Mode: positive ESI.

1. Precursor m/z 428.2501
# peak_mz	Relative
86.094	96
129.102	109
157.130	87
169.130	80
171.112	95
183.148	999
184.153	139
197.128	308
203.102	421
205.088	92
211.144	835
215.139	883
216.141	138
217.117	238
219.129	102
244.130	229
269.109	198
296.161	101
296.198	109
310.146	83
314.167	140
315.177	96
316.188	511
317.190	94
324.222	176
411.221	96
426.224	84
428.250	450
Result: Tentative composition C19H34N5O6+. This scan alone may not settle the call. Retention time: 131 s.
Annotated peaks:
428.250 = C19H34N5O6+ precursor
411.221 = C19H31N4O6+ (loss of NH3)
324.222 = C12H30N5O5+ (loss of C7H4O)
316.188 = C14H26N3O5+ (loss of C5H8N2O)
315.177 = C16H27O6+ (loss of C3H7N5)
296.198 = C15H26N3O3+ (loss of C4H8N2O3)
296.161 = C14H22N3O4+ (loss of C5H12N2O2)
244.130 = C10H18N3O4+ (loss of C9H16N2O2)
215.139 = C10H19N2O3+
211.144 = C11H19N2O2+
203.102 = C8H15N2O4+
197.128 = C10H17N2O2+
183.148 = C10H19N2O+
171.112 = C8H15N2O2+
129.102 = C6H13N2O+

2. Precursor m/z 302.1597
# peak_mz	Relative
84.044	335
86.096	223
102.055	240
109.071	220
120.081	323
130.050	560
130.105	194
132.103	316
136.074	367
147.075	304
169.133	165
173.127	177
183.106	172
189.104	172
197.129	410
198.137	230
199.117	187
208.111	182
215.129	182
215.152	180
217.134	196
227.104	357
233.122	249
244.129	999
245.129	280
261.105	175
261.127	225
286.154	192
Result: Small ions: 102.055 C4H8NO2+, 86.096 C5H12N+. Often a marker: 86.096 (leucine or isoleucine immonium); isomers are possible. Retention time: 132 s.

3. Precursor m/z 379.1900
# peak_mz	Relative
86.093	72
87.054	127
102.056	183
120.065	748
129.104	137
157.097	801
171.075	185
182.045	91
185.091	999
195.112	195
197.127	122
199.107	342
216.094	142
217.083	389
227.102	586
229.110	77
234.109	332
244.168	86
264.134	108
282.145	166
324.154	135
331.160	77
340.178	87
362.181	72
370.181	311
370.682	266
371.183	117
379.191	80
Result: Small ions: 120.065 C4H10NO3+, 102.056 C4H8NO2+, 87.054 C3H7N2O+. Retention time: 133 s.

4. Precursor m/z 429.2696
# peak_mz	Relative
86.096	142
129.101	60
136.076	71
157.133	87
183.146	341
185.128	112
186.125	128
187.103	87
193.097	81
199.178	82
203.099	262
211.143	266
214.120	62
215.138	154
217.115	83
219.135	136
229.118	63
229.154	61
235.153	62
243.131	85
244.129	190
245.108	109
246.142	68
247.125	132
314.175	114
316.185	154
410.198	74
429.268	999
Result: Ion C20H37N4O6+, likely [M+H]+ of C20H36N4O6; structure open. Likely class: Polypeptides. This scan alone may not settle the call. Retention time: 134 s.
Annotated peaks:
429.268 = C20H37N4O6+ precursor
316.185 = C14H26N3O5+ (loss of C6H11NO)
314.175 = C19H24NO3+ (loss of CH13N3O3)
246.142 = C10H20N3O4+ (loss of C10H17NO2)
244.129 = C10H18N3O4+ (loss of C10H19NO2)
229.154 = C11H21N2O3+
229.118 = C10H17N2O4+
217.115 = C9H17N2O4+
215.138 = C10H19N2O3+
211.143 = C11H19N2O2+
199.178 = C11H23N2O+
193.097 = C10H13N2O2+
185.128 = C9H17N2O2+
157.133 = C8H17N2O+
136.076 = C8H10NO+
129.101 = C6H13N2O+
86.096 = C5H12N+

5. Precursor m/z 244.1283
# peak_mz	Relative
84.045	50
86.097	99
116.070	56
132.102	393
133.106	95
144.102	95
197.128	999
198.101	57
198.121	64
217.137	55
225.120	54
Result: Ion formula C10H18N3O4+; adduct and structure open. Retention time: 138 s.

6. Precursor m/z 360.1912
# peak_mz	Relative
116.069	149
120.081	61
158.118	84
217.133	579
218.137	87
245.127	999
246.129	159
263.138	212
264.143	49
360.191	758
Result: Tentatively Pro-Phe-Pro, O=C(NC(Cc1ccccc1)C(=O)N1CCCC1C(=O)O)C1CCCN1 or a related isomer (C19H25N3O4, [M+H]+). Likely class: Polypeptides. Retention time: 139 s.
Annotated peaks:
360.191 = C19H26N3O4+ precursor
263.138 = C14H19N2O3+ (loss of C5H7NO)
245.127 = C14H17N2O2+ (loss of C5H9NO2)
217.133 = C13H17N2O+ (loss of C6H9NO3)
158.118 = C8H16NO2+
120.081 = C8H10N+
116.069 = C5H10NO2+
Chance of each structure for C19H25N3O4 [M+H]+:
Pro-Phe-Pro, O=C(NC(Cc1ccccc1)C(=O)N1CCCC1C(=O)O)C1CCCN1: 70%
Phe-Pro-Pro, NC(Cc1ccccc1)C(=O)N1CCCC1C(=O)N1CCCC1C(=O)O: 8%
not listed: 22%

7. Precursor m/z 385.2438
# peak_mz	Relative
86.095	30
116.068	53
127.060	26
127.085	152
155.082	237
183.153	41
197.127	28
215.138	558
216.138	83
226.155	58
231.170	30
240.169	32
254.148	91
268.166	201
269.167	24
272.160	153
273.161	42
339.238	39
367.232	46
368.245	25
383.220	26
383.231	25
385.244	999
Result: Ion C18H33N4O5+, likely [M+H]+ of C18H32N4O5; structure open. Likely class: Polypeptides. This scan alone may not settle the call. Retention time: 142 s.
Annotated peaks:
385.244 = C18H33N4O5+ precursor
367.232 = C18H31N4O4+ (loss of H2O)
339.238 = C17H31N4O3+ (loss of CH2O2)
272.160 = C12H22N3O4+ (loss of C6H11NO)
268.166 = C13H22N3O3+ (loss of C5H11NO2)
254.148 = C12H20N3O3+ (loss of C6H13NO2)
240.169 = C12H22N3O2+ (loss of C6H11NO3)
231.170 = C11H23N2O3+ (loss of C7H10N2O2)
226.155 = C11H20N3O2+ (loss of C7H13NO3)
215.138 = C10H19N2O3+ (loss of C8H14N2O2)
197.127 = C10H17N2O2+ (loss of C8H16N2O3)
155.082 = C7H11N2O2+
127.085 = C6H11N2O+
127.060 = C4H7N4O+
86.095 = C5H12N+

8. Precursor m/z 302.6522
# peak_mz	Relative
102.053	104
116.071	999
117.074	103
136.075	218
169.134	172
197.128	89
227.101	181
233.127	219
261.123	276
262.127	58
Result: Small ions: 102.053 C4H8NO2+. Retention time: 143 s.

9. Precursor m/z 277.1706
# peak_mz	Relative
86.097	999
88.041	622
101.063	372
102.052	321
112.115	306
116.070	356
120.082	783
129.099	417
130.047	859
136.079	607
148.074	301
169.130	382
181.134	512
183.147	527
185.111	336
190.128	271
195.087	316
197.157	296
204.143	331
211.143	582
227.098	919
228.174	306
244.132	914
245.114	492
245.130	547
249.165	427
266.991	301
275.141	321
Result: Small ions: 116.070 C5H10NO2+, 86.097 C5H12N+. Often a marker: 86.097 (leucine or isoleucine immonium); isomers are possible. Retention time: 145 s.

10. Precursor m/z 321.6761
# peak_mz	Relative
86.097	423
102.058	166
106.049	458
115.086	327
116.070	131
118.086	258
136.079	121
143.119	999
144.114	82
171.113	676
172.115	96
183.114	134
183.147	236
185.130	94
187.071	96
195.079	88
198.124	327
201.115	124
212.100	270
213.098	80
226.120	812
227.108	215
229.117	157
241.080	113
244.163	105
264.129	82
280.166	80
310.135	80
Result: Small ions: 118.086 C5H12NO2+, 116.070 C5H10NO2+, 115.086 C5H11N2O+, 106.049 C3H8NO3+, 86.097 C5H12N+. Often a marker: 86.097 (leucine or isoleucine immonium); isomers are possible. Retention time: 152 s.

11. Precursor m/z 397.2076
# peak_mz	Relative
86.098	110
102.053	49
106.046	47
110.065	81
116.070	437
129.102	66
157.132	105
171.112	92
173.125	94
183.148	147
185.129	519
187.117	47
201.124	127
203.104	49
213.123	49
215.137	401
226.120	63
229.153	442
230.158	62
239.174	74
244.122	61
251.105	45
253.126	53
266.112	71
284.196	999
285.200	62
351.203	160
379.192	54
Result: Ion C18H29N4O6+, likely [M+H]+ of C18H28N4O6; structure open. Retention time: 152 s.
Annotated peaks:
351.203 = C17H27N4O4+ (loss of CH2O2)
284.196 = C14H26N3O3+ (loss of C4H3NO3)
266.112 = C12H16N3O4+ (loss of C6H13NO2)
239.174 = C13H23N2O2+ (loss of C5H6N2O4)
229.153 = C11H21N2O3+ (loss of C7H8N2O3)
215.137 = C10H19N2O3+ (loss of C8H10N2O3)
213.123 = C10H17N2O3+ (loss of C8H12N2O3)
201.124 = C9H17N2O3+ (loss of C9H12N2O3)
187.117 = C7H15N4O2+
185.129 = C9H17N2O2+
183.148 = C10H19N2O+
171.112 = C8H15N2O2+
157.132 = C8H17N2O+
129.102 = C6H13N2O+
116.070 = C5H10NO2+
Chance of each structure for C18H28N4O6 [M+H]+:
CCC(C)C(NC(=O)C1CCCN1C(=O)CNC(=O)C1CCC(=O)N1)C(=O)O (in silico): 6%
CC(C)CC(NC(=O)C1CCCN1C(=O)CNC(=O)C1CCC(=O)N1)C(=O)O (in silico): 4%
not listed: 90%

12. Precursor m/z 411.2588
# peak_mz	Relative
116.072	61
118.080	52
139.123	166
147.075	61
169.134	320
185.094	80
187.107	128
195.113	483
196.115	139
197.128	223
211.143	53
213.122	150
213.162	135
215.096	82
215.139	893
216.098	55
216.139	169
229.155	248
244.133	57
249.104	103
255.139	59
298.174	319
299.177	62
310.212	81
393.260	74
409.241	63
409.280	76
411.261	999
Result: Ion C20H35N4O5+, likely [M+H]+ of C20H34N4O5; structure open. This scan alone may not settle the call. Retention time: 153 s.
Annotated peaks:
411.261 = C20H35N4O5+ precursor
310.212 = C16H28N3O3+ (loss of C4H7NO2)
298.174 = C14H24N3O4+ (loss of C6H11NO)
255.139 = C17H19O2+ (loss of C3H16N4O3)
229.155 = C11H21N2O3+ (loss of C9H14N2O2)
216.139 = C14H18NO+ (loss of C6H17N3O4)
216.098 = C8H14N3O4+ (loss of C12H21NO)
215.139 = C10H19N2O3+ (loss of C10H16N2O2)
213.162 = C16H21+ (loss of C4H14N4O5)
213.122 = C10H17N2O3+ (loss of C10H18N2O2)
211.143 = C11H19N2O2+
197.128 = C10H17N2O2+
195.113 = C10H15N2O2+
187.107 = C8H15N2O3+
169.134 = C9H17N2O+
147.075 = C5H11N2O3+
139.123 = C8H15N2+
116.072 = C5H10NO2+

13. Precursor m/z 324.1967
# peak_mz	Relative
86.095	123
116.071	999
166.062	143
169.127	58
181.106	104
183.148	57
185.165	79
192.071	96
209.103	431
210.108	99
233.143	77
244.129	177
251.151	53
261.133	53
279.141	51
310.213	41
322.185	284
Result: Small ions: 116.071 C5H10NO2+, 86.095 C5H12N+. Retention time: 166 s.

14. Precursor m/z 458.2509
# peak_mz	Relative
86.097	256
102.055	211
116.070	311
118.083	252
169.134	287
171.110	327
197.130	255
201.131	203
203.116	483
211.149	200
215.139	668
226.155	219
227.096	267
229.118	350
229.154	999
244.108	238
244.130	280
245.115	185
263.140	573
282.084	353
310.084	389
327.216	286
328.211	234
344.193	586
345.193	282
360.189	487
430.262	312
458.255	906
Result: Small ions: 116.070 C5H10NO2+, 102.055 C4H8NO2+, 86.097 C5H12N+. Often a marker: 86.097 (leucine or isoleucine immonium); isomers are possible. Retention time: 172 s.

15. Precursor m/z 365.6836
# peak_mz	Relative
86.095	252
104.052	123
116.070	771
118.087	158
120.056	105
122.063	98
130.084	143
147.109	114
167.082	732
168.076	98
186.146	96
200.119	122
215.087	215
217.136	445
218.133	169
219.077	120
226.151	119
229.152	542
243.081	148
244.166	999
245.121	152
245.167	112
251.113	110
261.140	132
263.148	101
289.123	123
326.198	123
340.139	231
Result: Small ions: 118.087 C5H12NO2+, 116.070 C5H10NO2+, 86.095 C5H12N+. Often a marker: 86.095 (leucine or isoleucine immonium); isomers are possible. Retention time: 176 s.

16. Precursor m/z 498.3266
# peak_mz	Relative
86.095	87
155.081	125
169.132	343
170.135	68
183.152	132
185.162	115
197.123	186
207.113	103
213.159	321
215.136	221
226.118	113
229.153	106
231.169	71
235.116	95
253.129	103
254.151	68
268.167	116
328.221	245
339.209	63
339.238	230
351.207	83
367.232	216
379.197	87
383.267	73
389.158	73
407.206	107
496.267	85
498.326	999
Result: Ion C24H44N5O6+, likely [M+H]+ of C24H43N5O6; structure open. This scan alone may not settle the call. Retention time: 179 s.
Annotated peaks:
498.326 = C24H44N5O6+ precursor
367.232 = C18H31N4O4+ (loss of C6H13NO2)
351.207 = C22H27N2O2+ (loss of C2H17N3O4)
339.238 = C17H31N4O3+ (loss of C7H13NO3)
339.209 = C21H27N2O2+ (loss of C3H17N3O4)
253.129 = C11H17N4O3+
231.169 = C11H23N2O3+
229.153 = C11H21N2O3+
226.118 = C10H16N3O3+
213.159 = C11H21N2O2+
207.113 = C11H15N2O2+
197.123 = C5H17N4O4+
155.081 = C7H11N2O2+
86.095 = C5H12N+

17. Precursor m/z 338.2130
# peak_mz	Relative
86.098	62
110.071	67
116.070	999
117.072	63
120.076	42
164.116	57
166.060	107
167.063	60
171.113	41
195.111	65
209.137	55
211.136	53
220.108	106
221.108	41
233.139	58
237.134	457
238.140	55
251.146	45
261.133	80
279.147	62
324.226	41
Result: Small ions: 116.070 C5H10NO2+, 86.098 C5H12N+. Retention time: 180 s.

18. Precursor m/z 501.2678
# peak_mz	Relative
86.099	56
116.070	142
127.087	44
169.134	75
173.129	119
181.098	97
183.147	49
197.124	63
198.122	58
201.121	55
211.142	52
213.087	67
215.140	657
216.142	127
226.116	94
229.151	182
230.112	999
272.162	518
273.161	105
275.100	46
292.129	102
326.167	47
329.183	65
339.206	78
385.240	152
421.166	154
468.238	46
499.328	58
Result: Ion C21H37N6O8+, likely [M+H]+ of C21H36N6O8; structure open. This scan alone may not settle the call. Retention time: 183 s.
Annotated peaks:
292.129 = C14H18N3O4+
230.112 = C9H16N3O4+
215.140 = C10H19N2O3+
197.124 = C5H17N4O4+
181.098 = C9H13N2O2+
173.129 = C8H17N2O2+
169.134 = C9H17N2O+
127.087 = C6H11N2O+
116.070 = C5H10NO2+

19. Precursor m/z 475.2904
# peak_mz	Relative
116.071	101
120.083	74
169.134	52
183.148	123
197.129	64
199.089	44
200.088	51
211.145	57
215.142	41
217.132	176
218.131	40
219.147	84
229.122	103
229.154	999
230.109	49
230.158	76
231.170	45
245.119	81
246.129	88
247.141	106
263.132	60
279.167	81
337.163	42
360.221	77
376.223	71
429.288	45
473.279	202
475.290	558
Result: Tentative composition C25H39N4O5+. Retention time: 189 s.
Annotated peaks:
475.290 = C25H39N4O5+ precursor
429.288 = C24H37N4O3+ (loss of CH2O2)
376.223 = C20H30N3O4+ (loss of C5H9NO)
263.132 = C9H19N4O5+
246.129 = C18H16N+
245.119 = C15H17O3+
231.170 = C11H23N2O3+
229.154 = C11H21N2O3+
229.122 = C15H17O2+
215.142 = C15H19O+
211.145 = C11H19N2O2+
197.129 = C10H17N2O2+
183.148 = C10H19N2O+
169.134 = C9H17N2O+
116.071 = C5H10NO2+

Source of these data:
Organism or sample type: Staphylococcus epidermidis
MS platform: maXis
Study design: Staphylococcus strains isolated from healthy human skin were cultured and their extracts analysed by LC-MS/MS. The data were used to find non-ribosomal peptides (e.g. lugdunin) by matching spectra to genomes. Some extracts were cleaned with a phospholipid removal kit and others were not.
Medium: Tryptic Soy Broth
Material: bacterial culture supernatant extract
Extract: methanol
Setting: healthy human skin isolate
Project: Staphylococcus healthy skin isolates
